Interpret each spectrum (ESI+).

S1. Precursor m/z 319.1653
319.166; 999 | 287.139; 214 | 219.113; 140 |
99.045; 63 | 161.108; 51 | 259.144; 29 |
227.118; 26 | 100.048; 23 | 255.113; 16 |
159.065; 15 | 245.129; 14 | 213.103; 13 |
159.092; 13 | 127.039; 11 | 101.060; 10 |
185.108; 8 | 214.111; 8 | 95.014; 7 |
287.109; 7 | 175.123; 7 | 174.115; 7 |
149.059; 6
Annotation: Likely formula C17H22N2O4 ([M+H]+, ion C17H23N2O4+). (p = 0.81). RT 37 s.
Peak formulas, by exact mass: 319.166 C17H23N2O4+ (precursor); 287.139 C16H19N2O3+ (loss of CH4O); 259.144 C15H19N2O2+ (loss of C2H4O2); 255.113 C15H15N2O2+ (loss of C2H8O2); 245.129 C14H17N2O2+ (loss of C3H6O2); 227.118 C14H15N2O+ (loss of C3H8O3); 219.113 C12H15N2O2+ (loss of C5H8O2); 213.103 C13H13N2O+ (loss of C4H10O3); 161.108 C10H13N2+ (loss of C7H10O4); 159.092 C10H11N2+ (loss of C7H12O4); 159.065 C7H11O4+ (loss of C10H12N2); 127.039 C6H7O3+ (loss of C11H16N2O); 101.060 C5H9O2+; 99.045 C5H7O2+

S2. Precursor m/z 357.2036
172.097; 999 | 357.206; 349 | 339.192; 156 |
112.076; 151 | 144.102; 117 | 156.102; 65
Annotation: Best ion formula, uncertain: C20H30NaO4+. The call may need more than this one scan. Much of the strong signal is not assigned to this ion. RT 38 s.

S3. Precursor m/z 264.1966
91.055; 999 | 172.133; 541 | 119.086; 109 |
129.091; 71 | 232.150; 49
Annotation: Ranked ion formulas (unconfirmed): C16H26NO2+ 0.86. Assuming C16H26NO2+: fragment formulas: 172.133 C9H18NO2+, 129.091 C7H13O2+, 119.086 C9H11+, 91.055 C7H7+. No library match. RT 39 s.

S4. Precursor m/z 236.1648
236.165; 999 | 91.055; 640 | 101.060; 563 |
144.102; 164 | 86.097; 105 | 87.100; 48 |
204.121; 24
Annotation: Ion formula C14H22NO2+; adduct and structure open. (p = 0.99). RT 39 s.
Chance of each structure: 0.24 benzyl-(4-methoxy-4-oxobutyl)-dimethylazanium, COC(=O)CCC[N+](C)(C)Cc1ccccc1 as [M]+; 0.05 5-(1-phenylpropan-2-ylamino)pentanoic acid, CC(Cc1ccccc1)NCCCCC(=O)O as [M+H]+; 0.71 not listed
Peak formulas, by exact mass: 236.165 C14H22NO2+ (precursor); 144.102 C7H14NO2+ (loss of C7H8); 101.060 C5H9O2+ (loss of C9H13N); 91.055 C7H7+ (loss of C7H15NO2); 86.097 C5H12N+ (loss of C9H10O2)

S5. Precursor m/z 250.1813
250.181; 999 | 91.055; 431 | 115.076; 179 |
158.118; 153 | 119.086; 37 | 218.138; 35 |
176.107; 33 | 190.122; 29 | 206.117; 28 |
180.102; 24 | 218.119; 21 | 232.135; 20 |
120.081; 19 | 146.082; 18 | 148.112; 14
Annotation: Likely formula C15H24NO2 ([M]+, ion C15H24NO2+). (p = 0.73). RT 40 s.
Chance of each structure for C15H24NO2 [M]+: 0.08 COC(=O)CCCC[N+](C)(C)Cc1ccccc1 (in silico); 0.03 C[N+](C)(CCCCCC(=O)O)Cc1ccccc1 (in silico); 0.03 benzyl-dimethyl-(3-propanoyloxypropyl)azanium, CCC(=O)OCCC[N+](C)(C)Cc1ccccc1; 0.86 not listed
Peak formulas, by exact mass: 250.181 C15H24NO2+ (precursor); 206.117 C12H16NO2+ (loss of C3H8); 180.102 C10H14NO2+ (loss of C5H10); 176.107 C11H14NO+ (loss of C4H10O); 158.118 C8H16NO2+ (loss of C7H8); 120.081 C8H10N+ (loss of C7H14O2); 119.086 C9H11+ (loss of C6H13NO2); 115.076 C6H11O2+ (loss of C9H13N); 91.055 C7H7+ (loss of C8H17NO2)

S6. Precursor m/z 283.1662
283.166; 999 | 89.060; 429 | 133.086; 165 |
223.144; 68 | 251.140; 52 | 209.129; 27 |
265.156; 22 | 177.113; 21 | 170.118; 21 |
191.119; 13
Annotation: Precursor loses CH4O to 251.140. Ranked ion formulas (unconfirmed): C14H23N2O4+ 0.54; C12H28O5P+ 0.45. The first would be C14H22N2O4 as [M+H]+. Assuming C14H23N2O4+: fragments: 265.156 C14H21N2O3+, 251.140 C13H19N2O3+, 223.144 C12H19N2O2+, 209.129 C11H17N2O2+, 170.118 C9H16NO2+. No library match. RT 40 s.

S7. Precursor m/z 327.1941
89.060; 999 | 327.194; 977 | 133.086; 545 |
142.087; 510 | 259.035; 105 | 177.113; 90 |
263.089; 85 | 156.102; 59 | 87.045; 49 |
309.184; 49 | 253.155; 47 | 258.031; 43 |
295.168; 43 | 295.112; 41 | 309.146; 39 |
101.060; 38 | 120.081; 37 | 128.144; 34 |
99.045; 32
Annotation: Best ion formula, uncertain: C14H32O6P+. The call may need more than this one scan. (p = 0.52). RT 40 s.
Peak formulas, by exact mass: 327.194 C14H32O6P+ (precursor); 309.184 C14H30O5P+ (loss of H2O); 295.168 C13H28O5P+ (loss of CH4O); 133.086 C6H13O3+ (loss of C8H19O3P); 89.060 C4H9O2+; 87.045 C4H7O2+

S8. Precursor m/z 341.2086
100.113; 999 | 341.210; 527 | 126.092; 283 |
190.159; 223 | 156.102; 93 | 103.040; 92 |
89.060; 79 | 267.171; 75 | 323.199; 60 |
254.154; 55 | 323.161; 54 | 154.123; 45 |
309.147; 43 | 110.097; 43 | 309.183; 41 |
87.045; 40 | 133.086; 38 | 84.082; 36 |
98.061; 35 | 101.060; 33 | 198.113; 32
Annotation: Best ion formula, uncertain: C17H29N2O5+. (p = 0.60). RT 41 s.
Peak formulas, by exact mass: 341.210 C17H29N2O5+ (precursor); 323.199 C17H27N2O4+ (loss of H2O); 309.183 C16H25N2O4+ (loss of CH4O); 267.171 C14H23N2O3+ (loss of C3H6O2); 190.159 C13H20N+ (loss of C4H9NO5); 156.102 C8H14NO2+ (loss of C9H15NO3); 154.123 C9H16NO+ (loss of C8H13NO4); 126.092 C7H12NO+; 110.097 C7H12N+; 103.040 C4H7O3+; 100.113 C6H14N+; 87.045 C4H7O2+

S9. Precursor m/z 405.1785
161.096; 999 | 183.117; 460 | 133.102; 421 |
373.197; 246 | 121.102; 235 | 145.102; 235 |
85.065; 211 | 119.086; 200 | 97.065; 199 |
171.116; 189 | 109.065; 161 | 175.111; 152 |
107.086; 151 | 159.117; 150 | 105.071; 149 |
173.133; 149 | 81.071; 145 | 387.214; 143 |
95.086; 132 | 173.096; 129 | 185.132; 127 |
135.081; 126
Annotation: Low-mass fragments fit 159.117 C12H15+, 145.102 C11H13+, 133.102 C10H13+, 121.102 C9H13+, 119.086 C9H11+, 107.086 C8H11+, 105.071 C8H9+, 95.086 C7H11+, 81.071 C6H9+. No confident formula. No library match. RT 49 s.

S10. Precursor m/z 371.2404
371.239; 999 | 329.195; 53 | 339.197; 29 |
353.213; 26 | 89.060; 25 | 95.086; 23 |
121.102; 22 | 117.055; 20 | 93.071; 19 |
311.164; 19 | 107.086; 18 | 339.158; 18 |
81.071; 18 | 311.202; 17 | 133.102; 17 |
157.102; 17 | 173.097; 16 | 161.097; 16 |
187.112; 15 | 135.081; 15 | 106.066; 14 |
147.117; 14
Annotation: Precursor loses C3H6 to 329.195. Low-mass fragments fit 157.102 C12H13+, 147.117 C11H15+, 133.102 C10H13+, 121.102 C9H13+, 117.055 C5H9O3+, 107.086 C8H11+, 106.066 C7H8N+, 95.086 C7H11+, 93.071 C7H9+, 89.060 C4H9O2+, 81.071 C6H9+. No confident formula. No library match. RT 49 s.

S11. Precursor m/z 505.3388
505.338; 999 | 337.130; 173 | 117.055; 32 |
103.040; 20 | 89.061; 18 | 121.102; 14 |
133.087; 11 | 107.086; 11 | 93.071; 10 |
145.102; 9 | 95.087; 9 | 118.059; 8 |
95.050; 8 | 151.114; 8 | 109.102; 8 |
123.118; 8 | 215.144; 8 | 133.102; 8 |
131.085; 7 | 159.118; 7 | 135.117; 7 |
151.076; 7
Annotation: Best ion formula, uncertain: C24H50NaO9+. This ion alone may not settle the call. RT 50 s.

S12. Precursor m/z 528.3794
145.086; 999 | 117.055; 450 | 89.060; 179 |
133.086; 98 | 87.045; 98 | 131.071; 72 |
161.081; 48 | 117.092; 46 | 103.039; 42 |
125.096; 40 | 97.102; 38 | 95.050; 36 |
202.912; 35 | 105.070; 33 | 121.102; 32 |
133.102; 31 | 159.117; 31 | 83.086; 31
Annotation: Low-mass fragments fit 117.055 C5H9O3+, 89.060 C4H9O2+, 87.045 C4H7O2+. Ranked ion formulas (unconfirmed): C31H50N3O4+ 0.09. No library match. RT 50 s.

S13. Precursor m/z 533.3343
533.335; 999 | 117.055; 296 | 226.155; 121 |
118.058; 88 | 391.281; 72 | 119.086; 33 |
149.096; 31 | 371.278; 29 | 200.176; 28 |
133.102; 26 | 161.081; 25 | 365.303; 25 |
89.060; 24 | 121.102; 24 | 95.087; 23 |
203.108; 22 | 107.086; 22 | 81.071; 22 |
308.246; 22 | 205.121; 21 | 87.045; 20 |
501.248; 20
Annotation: Low-mass fragments fit 133.102 C10H13+, 121.102 C9H13+, 119.086 C9H11+, 117.055 C5H9O3+, 107.086 C8H11+, 95.087 C7H11+, 89.060 C4H9O2+, 87.045 C4H7O2+, 81.071 C6H9+. No confident formula. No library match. RT 50 s.

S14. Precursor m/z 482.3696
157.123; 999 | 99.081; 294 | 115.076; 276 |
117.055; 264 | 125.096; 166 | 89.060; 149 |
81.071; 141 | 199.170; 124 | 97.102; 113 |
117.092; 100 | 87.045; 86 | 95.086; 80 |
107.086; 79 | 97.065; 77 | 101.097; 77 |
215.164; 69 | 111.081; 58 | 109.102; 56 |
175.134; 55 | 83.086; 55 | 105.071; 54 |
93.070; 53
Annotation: Likely formula C24H48O8 ([M+NH4]+, ion C24H52NO8+). (p = 0.90). RT 52 s.
Peak formulas, by exact mass: 199.170 C12H23O2+; 175.134 C9H19O3+; 157.123 C9H17O2+; 125.096 C8H13O+; 117.092 C6H13O2+; 117.055 C5H9O3+; 115.076 C6H11O2+; 111.081 C7H11O+; 109.102 C8H13+; 107.086 C8H11+; 105.071 C8H9+; 101.097 C6H13O+; 99.081 C6H11O+; 97.102 C7H13+; 97.065 C6H9O+; 95.086 C7H11+; 93.070 C7H9+; 89.060 C4H9O2+; 87.045 C4H7O2+; 83.086 C6H11+; 81.071 C6H9+

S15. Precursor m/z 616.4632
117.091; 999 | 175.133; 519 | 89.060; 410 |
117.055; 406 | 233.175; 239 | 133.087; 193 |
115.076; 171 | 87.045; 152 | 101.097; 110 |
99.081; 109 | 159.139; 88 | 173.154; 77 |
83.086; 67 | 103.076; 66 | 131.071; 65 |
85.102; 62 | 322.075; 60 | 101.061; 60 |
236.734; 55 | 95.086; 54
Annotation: Likely PPG (10), CC(O)COC(C)COC(C)COC(C)COC(C)COC(C)COC(C)COC(C)COC(C)COC(C)CO or a close isomer (C30H62O11, [M+NH4]+). (p = 0.86). RT 53 s.
Chance of each structure for C30H62O11 [M+NH4]+: 0.23 PPG (10), CC(O)COC(C)COC(C)COC(C)COC(C)COC(C)COC(C)COC(C)COC(C)COC(C)CO; 0.05 CC(O)COC(C)COC(C)COC(C)COC(C)COCC(C)OCC(C)OCC(C)OCC(C)OCC(C)O; 0.72 not listed
Peak formulas, by exact mass: 233.175 C12H25O4+; 175.133 C9H19O3+; 173.154 C10H21O2+; 159.139 C9H19O2+; 133.087 C6H13O3+; 131.071 C6H11O3+; 117.091 C6H13O2+; 117.055 C5H9O3+; 115.076 C6H11O2+; 103.076 C5H11O2+; 101.097 C6H13O+; 101.061 C5H9O2+; 99.081 C6H11O+; 95.086 C7H11+; 89.060 C4H9O2+; 87.045 C4H7O2+; 85.102 C6H13+; 83.086 C6H11+

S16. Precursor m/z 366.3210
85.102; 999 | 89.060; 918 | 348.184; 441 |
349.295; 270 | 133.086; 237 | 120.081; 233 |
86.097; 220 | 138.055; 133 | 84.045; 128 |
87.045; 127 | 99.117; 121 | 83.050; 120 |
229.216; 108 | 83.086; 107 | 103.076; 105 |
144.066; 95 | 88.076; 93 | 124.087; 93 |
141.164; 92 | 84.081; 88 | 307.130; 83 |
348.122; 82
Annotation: Ion formula C19H44NO5+; adduct and structure open. Likely class: Organooxygen compounds. This scan alone may not settle the call. (p = 0.97). RT 64 s.
Peak formulas, by exact mass: 349.295 C19H41O5+ (loss of NH3); 141.164 C10H21+; 103.076 C5H11O2+; 99.117 C7H15+; 87.045 C4H7O2+; 85.102 C6H13+; 83.086 C6H11+; 83.050 C5H7O+

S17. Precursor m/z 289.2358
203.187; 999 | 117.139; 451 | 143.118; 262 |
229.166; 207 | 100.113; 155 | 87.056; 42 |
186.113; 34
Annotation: Likely formula C12H28N6O2 ([M+H]+, ion C12H29N6O2+). (p = 0.71). RT 66 s.
Chance of each structure for C12H28N6O2 [M+H]+: 0.25 CN(C)NC(=O)NCCCCCCNC(=O)NN(C)C; 0.20 NCCNC(=O)NCCCCCCNC(=O)NCCN; 0.55 not listed
Peak formulas, by exact mass: 229.166 C10H21N4O2+ (loss of C2H8N2); 203.187 C9H23N4O+ (loss of C3H6N2O); 143.118 C7H15N2O+ (loss of C5H14N4O); 117.139 C6H17N2+ (loss of C6H12N4O2); 100.113 C6H14N+ (loss of C6H15N5O2); 87.056 C3H7N2O+

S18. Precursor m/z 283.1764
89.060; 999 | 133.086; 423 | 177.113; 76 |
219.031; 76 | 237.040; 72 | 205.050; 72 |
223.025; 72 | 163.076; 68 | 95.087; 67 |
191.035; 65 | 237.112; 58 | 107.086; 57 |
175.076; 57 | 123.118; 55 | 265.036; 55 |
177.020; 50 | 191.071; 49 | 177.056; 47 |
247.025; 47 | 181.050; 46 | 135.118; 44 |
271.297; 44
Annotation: Tentatively Hexaethylene glycol, OCCOCCOCCOCCOCCOCCO (C12H26O7, [M+H]+). (p = 0.61). RT 70 s.
Chance of each structure for C12H26O7 [M+H]+: 0.61 Hexaethylene glycol, OCCOCCOCCOCCOCCOCCO; 0.39 not listed
Peak formulas, by exact mass: 177.113 C8H17O4+ (loss of C4H10O3); 135.118 C10H15+ (loss of C2H12O7); 133.086 C6H13O3+ (loss of C6H14O4); 123.118 C9H15+ (loss of C3H12O7); 107.086 C8H11+ (loss of C4H16O7); 95.087 C7H11+ (loss of C5H16O7); 89.060 C4H9O2+ (loss of C8H18O5)

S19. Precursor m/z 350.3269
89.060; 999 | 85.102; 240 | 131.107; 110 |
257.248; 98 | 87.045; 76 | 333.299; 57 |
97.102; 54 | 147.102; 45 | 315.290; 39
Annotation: [M+NH4]+ of C19H40O4; a weak lead is 2-[2-(2-tridecoxyethoxy)ethoxy]ethanol, CCCCCCCCCCCCCOCCOCCOCCO or something close to it. (p = 0.52). RT 311 s.
Chance of each structure for C19H40O4 [M+NH4]+: 0.29 2-[2-(2-tridecoxyethoxy)ethoxy]ethanol, CCCCCCCCCCCCCOCCOCCOCCO; 0.05 2-[2-[2-(11-methyldodecoxy)ethoxy]ethoxy]ethanol, CC(C)CCCCCCCCCCOCCOCCOCCO; 0.03 CCCCCCCCCCCCOCCCOCCOCCO (in silico); 0.63 not listed
Peak formulas, by exact mass: 257.248 C16H33O2+ (loss of C3H11NO2); 147.102 C7H15O3+; 131.107 C7H15O2+; 97.102 C7H13+; 87.045 C4H7O2+; 85.102 C6H13+

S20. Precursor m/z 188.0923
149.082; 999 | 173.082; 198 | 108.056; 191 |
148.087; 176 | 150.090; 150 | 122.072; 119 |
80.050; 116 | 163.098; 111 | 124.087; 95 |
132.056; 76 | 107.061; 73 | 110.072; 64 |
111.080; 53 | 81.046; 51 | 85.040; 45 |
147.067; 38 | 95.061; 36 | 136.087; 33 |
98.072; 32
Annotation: Best ion formula, uncertain: C9H10N5+. (p = 0.63). RT 795 s.
Peak formulas, by exact mass: 149.082 C7H9N4+ (loss of C2HN); 148.087 C8H10N3+ (loss of CN2); 132.056 C7H6N3+ (loss of C2H4N2); 122.072 C6H8N3+ (loss of C3H2N2); 110.072 C5H8N3+ (loss of C4H2N2); 108.056 C5H6N3+ (loss of C4H4N2); 107.061 C6H7N2+ (loss of C3H3N3); 81.046 C4H5N2+ (loss of C5H5N3); 80.050 C5H6N+ (loss of C4H4N4)

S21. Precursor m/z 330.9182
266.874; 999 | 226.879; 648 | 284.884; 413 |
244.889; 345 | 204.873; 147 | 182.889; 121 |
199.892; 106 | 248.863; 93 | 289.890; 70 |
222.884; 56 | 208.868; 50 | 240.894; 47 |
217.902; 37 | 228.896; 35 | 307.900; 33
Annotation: Likely inorganic or metal-containing ion. (p = 0.80). RT 846 s.

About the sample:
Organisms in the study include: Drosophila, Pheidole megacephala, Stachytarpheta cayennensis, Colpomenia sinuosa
Acquired on: Q Exactive
Preparation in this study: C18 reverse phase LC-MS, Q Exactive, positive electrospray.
Sample: extract: methanol (100%); latitude and longitude as deposited: 21.63 N, 158.05 W; method: C18 reverse phase, positive mode, Q Exactive; material: seawater dissolved organic matter
Dataset: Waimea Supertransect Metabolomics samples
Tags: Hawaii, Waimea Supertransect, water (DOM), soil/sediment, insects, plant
